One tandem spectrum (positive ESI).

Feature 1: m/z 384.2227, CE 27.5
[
169.123:78 <C10H17O2+>
163.039:95 <C9H7O3+>
151.112:67 <C10H15O+>
123.117:100 <C9H15+>
113.060:66 <C6H9O2+>
105.055:95 <C4H9O3+>
85.029:83 <C4H5O2+>
83.086:72 <C6H11+>
81.071:57 <C6H9+>
61.029:48 <C2H5O2+>
]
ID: Best ion formula, uncertain: C16H34NO9+.

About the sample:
Species named by the depositors: Osmanthus fragrans
Acquired on: Q Exactive
Project: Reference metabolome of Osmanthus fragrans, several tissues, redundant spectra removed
